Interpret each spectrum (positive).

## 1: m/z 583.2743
79.055=0.05(C6H7+) 81.070=0.02(C6H9+) 91.053=0.03 95.089=0.03 105.072=0.03 109.101=0.02 117.070=0.06(C9H9+) 119.085=0.04 129.069=0.02 131.085=0.05 133.087=0.02(C6H13O3+) 144.095=0.02 145.102=0.13(C11H13+) 148.122=0.02 159.118=0.07(C12H15+) 173.132=0.02(C13H17+) 201.164=0.17(C15H21+) 283.168=0.02(C17H24NaO2+) 341.211=0.02(C20H30NaO3+) 343.194=0.02 401.228=0.02 403.210=0.02(C21H32NaO6+) 463.230=0.06 521.274=0.03(C26H42NaO9+ (loss of CH2O3)) 523.252=0.12(C25H40NaO10+ (loss of C2H4O2)) 524.263=0.03 581.294=0.22 583.273=1.00(C27H44NaO12+ (precursor))
ID: Ion formula probably C27H44NaO12+. A better scan would help confirm this. (p = 0.77). Elutes at 3.6 min.

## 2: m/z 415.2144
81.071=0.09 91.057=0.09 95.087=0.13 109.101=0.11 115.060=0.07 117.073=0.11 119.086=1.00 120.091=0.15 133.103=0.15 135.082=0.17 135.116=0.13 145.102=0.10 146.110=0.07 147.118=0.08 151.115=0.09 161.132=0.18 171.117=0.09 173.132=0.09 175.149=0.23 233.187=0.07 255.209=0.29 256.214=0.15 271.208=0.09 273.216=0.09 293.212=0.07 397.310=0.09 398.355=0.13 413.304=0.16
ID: Low-mass fragments fit 171.117 C13H15+, 147.118 C11H15+, 145.102 C11H13+, 135.082 C9H11O+, 119.086 C9H11+, 81.071 C6H9+. No confident formula. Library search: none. Elutes at 3.6 min.

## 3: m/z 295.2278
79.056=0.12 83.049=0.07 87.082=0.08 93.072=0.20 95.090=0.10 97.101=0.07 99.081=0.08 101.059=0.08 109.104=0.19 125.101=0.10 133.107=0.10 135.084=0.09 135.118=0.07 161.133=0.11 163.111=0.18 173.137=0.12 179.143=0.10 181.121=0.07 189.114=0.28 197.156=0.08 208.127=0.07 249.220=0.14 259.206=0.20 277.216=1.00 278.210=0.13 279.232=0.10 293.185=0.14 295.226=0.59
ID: Low-mass fragments fit 161.133 C12H17+, 135.118 C10H15+, 99.081 C6H11O+, 97.101 C7H13+, 87.082 C5H11O+. No confident formula. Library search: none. Elutes at 3.6 min.

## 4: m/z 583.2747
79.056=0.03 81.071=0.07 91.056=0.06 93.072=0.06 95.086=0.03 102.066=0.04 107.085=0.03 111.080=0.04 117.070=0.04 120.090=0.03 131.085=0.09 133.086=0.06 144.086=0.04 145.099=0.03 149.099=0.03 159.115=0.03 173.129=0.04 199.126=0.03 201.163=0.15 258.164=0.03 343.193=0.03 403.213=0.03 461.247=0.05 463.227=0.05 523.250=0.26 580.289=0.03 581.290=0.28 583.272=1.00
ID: Losses from the precursor: C6H12O6 to 403.213. Low-mass fragments fit 102.066 C3H8N3O+, 95.086 C7H11+, 81.071 C6H9+. No confident formula. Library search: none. Elutes at 3.7 min.

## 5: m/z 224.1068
107.049=1.00(C7H7O+) 108.054=0.05 149.022=0.05 207.038=0.04 222.097=0.08 224.108=0.34(C15H14NO+ (precursor))
ID: Ion formula probably C15H14NO+. (p = 0.88). Elutes at 3.7 min.

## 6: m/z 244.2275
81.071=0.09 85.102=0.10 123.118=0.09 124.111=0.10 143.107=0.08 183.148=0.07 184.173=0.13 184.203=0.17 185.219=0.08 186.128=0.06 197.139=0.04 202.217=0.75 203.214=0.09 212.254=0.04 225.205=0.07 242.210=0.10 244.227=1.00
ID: Ion formula probably C14H30NO2+. Elutes at 3.7 min.

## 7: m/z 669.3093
89.059=0.04(C4H9O2+) 91.056=0.05 93.071=0.02(C7H9+) 95.086=0.08(C7H11+) 107.088=0.02 121.100=0.04 129.069=0.03 131.087=0.04(C10H11+) 133.099=0.05 143.084=0.06 145.102=0.05(C11H13+) 157.105=0.03 159.117=0.02(C12H15+) 171.118=0.06(C13H15+) 227.180=0.16(C17H23+) 368.226=0.02 369.207=0.04(C21H30NaO4+) 429.227=0.03(C23H34NaO6+) 430.222=0.02 487.269=0.05(C26H40NaO7+) 489.248=0.05(C25H38NaO8+) 490.242=0.02 547.288=0.03(C28H44NaO9+) 549.272=0.09 607.315=0.02(C30H48NaO11+ (loss of CH2O3)) 609.297=0.05 667.330=0.26 669.309=1.00(C31H50NaO14+ (precursor))
ID: Ion formula probably C31H50NaO14+. A better scan would help confirm this. (p = 0.70). Elutes at 3.7 min.

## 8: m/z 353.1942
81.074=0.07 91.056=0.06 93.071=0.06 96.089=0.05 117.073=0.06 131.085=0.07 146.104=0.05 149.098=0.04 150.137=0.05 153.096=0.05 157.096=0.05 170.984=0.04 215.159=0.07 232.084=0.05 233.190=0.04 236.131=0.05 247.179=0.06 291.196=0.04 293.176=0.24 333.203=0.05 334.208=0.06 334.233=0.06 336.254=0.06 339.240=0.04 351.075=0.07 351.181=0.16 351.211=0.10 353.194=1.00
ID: Ion formula probably C17H30NaO6+. Elutes at 3.7 min.

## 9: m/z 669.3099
89.059=0.02 91.055=0.03(C7H7+) 93.070=0.02(C7H9+) 95.087=0.07(C7H11+) 107.084=0.02 117.070=0.03(C9H9+) 119.085=0.03(C9H11+) 129.070=0.02(C10H9+) 133.086=0.02 143.086=0.05(C11H11+) 145.102=0.05(C11H13+) 147.117=0.04(C11H15+) 157.101=0.03 161.135=0.02 171.117=0.04(C13H15+) 227.180=0.19(C17H23+) 228.181=0.02 359.228=0.02 369.204=0.02(C21H30NaO4+) 427.243=0.04 429.231=0.04 487.271=0.03 489.249=0.05(C25H38NaO8+) 547.299=0.02(C23H47O14+) 549.271=0.02 609.289=0.07(C29H46NaO12+ (loss of C2H4O2)) 667.331=0.20 669.310=1.00(C31H50NaO14+ (precursor))
ID: Ion formula probably C31H50NaO14+. A better scan would help confirm this. (p = 0.70). Elutes at 3.7 min.

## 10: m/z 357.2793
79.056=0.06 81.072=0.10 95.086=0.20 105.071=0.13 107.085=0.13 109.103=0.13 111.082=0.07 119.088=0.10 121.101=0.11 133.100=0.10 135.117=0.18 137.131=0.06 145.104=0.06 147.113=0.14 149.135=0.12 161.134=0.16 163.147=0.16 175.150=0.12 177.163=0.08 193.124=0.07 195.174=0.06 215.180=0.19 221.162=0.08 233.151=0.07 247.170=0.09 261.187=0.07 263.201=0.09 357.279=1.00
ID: Low-mass fragments fit 161.134 C12H17+, 147.113 C6H15N2O2+, 105.071 C8H9+, 95.086 C7H11+. No confident formula. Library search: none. Elutes at 3.7 min.

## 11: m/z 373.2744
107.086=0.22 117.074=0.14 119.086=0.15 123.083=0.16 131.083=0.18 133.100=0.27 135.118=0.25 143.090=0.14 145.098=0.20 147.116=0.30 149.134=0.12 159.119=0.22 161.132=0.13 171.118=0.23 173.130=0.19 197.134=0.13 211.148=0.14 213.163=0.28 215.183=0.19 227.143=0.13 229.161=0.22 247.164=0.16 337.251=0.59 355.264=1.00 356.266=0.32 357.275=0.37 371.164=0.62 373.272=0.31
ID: The ion is C24H37O3+. Elutes at 3.7 min.

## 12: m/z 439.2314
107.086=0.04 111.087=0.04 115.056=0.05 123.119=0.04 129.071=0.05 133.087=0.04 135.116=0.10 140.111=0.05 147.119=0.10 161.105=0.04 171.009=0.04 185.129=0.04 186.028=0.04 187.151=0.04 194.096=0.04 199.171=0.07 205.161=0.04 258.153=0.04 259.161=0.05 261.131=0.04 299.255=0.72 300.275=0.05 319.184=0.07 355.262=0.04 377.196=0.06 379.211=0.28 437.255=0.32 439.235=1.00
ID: The ion is C21H36NaO8+. A better scan would help confirm this. Elutes at 3.7 min.

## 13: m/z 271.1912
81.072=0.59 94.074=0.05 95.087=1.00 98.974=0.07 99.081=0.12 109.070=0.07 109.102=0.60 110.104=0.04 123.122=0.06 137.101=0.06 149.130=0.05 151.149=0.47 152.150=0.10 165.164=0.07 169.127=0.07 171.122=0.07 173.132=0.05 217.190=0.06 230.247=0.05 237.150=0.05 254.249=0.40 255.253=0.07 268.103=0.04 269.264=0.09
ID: The ion is C15H27O4+. A better scan would help confirm this. Much of the strong signal is not assigned to this ion. Elutes at 3.8 min.

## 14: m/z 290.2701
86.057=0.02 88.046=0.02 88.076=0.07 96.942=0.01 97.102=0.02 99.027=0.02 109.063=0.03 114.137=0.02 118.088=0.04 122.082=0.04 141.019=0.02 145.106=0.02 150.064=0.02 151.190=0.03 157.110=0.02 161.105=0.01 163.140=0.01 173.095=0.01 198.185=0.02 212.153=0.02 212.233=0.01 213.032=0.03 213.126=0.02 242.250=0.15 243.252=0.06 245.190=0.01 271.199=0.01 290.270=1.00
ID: The ion is C16H36NO3+. A better scan would help confirm this. Elutes at 3.8 min.

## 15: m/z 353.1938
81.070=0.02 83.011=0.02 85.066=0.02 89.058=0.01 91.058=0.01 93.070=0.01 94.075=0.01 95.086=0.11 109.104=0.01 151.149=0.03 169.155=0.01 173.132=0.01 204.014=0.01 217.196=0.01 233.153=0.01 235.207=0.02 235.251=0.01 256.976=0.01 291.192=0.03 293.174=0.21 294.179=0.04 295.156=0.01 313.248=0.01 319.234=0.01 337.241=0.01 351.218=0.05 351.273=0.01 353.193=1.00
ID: Losses from the precursor: C2H4O2 to 293.174. Low-mass fragments fit 151.149 C11H19+, 95.086 C7H11+, 81.070 C6H9+. No confident formula. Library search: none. Elutes at 3.8 min.

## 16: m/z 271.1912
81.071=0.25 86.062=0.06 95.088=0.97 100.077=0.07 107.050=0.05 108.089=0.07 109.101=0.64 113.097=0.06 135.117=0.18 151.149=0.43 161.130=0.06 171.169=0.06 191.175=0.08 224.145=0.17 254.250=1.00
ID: The ion is C15H27O4+. A better scan would help confirm this. Much of the strong signal is not assigned to this ion. Elutes at 3.8 min.

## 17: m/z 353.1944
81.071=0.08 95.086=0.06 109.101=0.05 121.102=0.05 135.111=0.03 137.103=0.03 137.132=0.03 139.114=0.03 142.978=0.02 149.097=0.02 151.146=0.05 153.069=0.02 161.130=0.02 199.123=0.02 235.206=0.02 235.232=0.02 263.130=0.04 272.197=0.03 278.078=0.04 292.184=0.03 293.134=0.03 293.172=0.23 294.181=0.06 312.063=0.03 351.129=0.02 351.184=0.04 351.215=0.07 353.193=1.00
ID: Low-mass fragments fit 161.130 C7H17N2O2+, 149.097 C10H13O+, 121.102 C9H13+, 95.086 C7H11+, 81.071 C6H9+. No confident formula. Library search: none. Elutes at 3.8 min.

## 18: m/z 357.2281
79.056=0.13 81.070=0.14(C6H9+) 83.088=0.06 91.054=0.07(C7H7+) 93.073=0.19 94.076=0.07 95.087=0.38(C7H11+) 99.080=0.05(C6H11O+) 105.071=0.10(C8H9+) 107.086=0.25(C8H11+) 109.101=0.18 121.103=0.59 122.104=0.14 135.118=0.36(C10H15+) 136.123=0.05 147.116=0.06 149.135=0.09 163.148=0.03 175.143=0.05 177.164=1.00(C13H21+) 178.168=0.14 195.178=0.08 236.209=0.03 237.187=0.07(C15H25O2+) 296.238=0.03 297.204=0.06 355.199=0.05 355.251=0.03
ID: The ion is C19H33O6+. A better scan would help confirm this. (p = 0.90). Elutes at 3.8 min.
Candidates, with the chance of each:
CC1=C(CCC(C)OC2OC(CO)C(O)C(O)C2O)C(C)(C)CC(O)C1 as [M+H-H2O]+ 30%
5,7-Megastigmadien-9-ol glucoside, CC1=C(C=CC(C)OC2OC(CO)C(O)C(O)C2O)C(C)(C)CCC1 as [M+H]+ 4%
not listed 66%

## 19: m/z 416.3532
93.071=0.01(C7H9+) 95.086=0.01(C7H11+) 107.086=0.01(C8H11+) 114.093=0.01(C6H12NO+) 119.086=0.03(C9H11+) 121.102=0.01(C9H13+) 126.128=0.01(C8H16N+) 133.101=0.01(C10H13+) 135.116=0.01 145.102=0.02(C11H13+) 147.118=0.03(C11H15+) 159.118=0.02(C12H15+) 161.133=0.04(C12H17+) 173.133=0.03(C13H17+) 177.165=0.03(C13H21+) 199.150=0.01 237.189=0.01 253.195=0.01 255.212=0.10(C19H27+) 256.217=0.02 273.223=0.04(C19H29O+) 351.269=0.01 396.329=0.01 397.275=0.01 398.342=0.05(C27H44NO+ (loss of H2O)) 399.341=0.01 414.336=0.18 416.354=1.00(C27H46NO2+ (precursor))
ID: The ion is C27H46NO2+. Class: Steroids and steroid derivatives. (p = 1.00). Elutes at 3.9 min.

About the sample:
Organism: Homo sapiens
Acquired on: maXis
Study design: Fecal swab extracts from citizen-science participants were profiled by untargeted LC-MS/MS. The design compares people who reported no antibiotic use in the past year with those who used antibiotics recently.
Extract: 90% ethanol
Method: RP C18 LC-MS/MS positive, maXis qTOF
Material: feces (swab extract)
Dataset: AMG 500 antibiotics 09222016
Keywords: Fecal, American Gut, antibiotic
Repository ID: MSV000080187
